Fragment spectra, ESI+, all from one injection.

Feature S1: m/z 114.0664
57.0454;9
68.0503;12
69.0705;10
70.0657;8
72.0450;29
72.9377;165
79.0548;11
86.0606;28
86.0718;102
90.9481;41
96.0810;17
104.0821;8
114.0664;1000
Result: [M+H]+ of C4H7N3O, probably Creatinine, CN1CC(=O)NC1=N. Observed at 12.4 min.

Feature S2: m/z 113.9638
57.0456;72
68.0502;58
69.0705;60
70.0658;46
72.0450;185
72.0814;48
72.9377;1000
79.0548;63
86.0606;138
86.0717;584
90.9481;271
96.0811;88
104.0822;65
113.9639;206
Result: Reads as iron adduct ion (FeC2H4NO+). Observed at 12.4 min.

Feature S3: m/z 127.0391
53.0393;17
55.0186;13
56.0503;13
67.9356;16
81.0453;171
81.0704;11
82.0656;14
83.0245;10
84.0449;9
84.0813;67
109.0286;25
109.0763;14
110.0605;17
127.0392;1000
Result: Precursor loses H2O to 109.0286. Fragments with one fitting formula: 83.0245 C3H3N2O+, 81.0453 C4H5N2+, 55.0186 C3H3O+, 53.0393 C4H5+. Observed at 12.4 min.

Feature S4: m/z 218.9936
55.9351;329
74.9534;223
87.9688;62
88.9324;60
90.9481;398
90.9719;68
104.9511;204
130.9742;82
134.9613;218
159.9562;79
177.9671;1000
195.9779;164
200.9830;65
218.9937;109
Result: Likely inorganic or metal-containing ion. Observed at 12.4 min.

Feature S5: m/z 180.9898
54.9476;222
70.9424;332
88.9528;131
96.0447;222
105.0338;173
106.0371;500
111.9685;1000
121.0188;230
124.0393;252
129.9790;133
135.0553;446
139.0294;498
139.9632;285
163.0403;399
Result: Likely inorganic or metal-containing ion. Observed at 12.4 min.

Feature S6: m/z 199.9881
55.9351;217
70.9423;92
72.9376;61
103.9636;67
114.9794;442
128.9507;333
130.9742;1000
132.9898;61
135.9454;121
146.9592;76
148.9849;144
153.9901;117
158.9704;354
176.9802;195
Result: Likely inorganic or metal-containing ion. Observed at 12.4 min.

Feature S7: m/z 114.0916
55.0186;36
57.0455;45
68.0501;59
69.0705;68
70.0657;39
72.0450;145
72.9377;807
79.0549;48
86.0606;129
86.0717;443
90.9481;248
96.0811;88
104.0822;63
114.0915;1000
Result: Ion formula C6H12NO+; adduct and structure open. Observed at 12.4 min.

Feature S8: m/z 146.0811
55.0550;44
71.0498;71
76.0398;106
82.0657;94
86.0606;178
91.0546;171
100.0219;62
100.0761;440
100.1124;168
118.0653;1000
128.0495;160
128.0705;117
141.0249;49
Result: C6H12NO3+; most likely C6H11NO3 as [M+H]+. No structure assigned. Observed at 12.5 min.

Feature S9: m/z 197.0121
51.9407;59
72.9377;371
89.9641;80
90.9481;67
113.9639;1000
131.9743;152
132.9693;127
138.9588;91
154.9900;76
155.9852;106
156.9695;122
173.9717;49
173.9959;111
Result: Likely inorganic or metal-containing ion. Observed at 12.5 min.

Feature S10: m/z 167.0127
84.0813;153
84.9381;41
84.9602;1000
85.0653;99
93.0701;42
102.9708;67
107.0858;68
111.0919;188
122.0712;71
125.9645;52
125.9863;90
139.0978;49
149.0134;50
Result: Not annotated. Observed at 12.5 min.

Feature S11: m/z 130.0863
84.0449;556 = C4H6NO+ loss of C2H6O
84.0813;1000 = C5H10N+ loss of CH2O2
112.0759;40 = C6H10NO+ loss of H2O
130.0863;349 = C6H12NO2+ precursor
Result: Tentatively Pipecolic acid, O=C(O)C1CCCCN1 (C6H11NO2, [M+H]+). Observed at 12.5 min.
Structure candidates for C6H11NO2 [M+H]+, most likely first: Pipecolic acid, O=C(O)C1CCCCN1 0.69; none of these 0.31

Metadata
MS platform: Q Exactive Plus
Preparation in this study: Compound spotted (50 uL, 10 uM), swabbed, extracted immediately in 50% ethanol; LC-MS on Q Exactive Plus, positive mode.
Method: positive mode, Q Exactive Plus
Material: carnitine standard
Run type: standard
Project: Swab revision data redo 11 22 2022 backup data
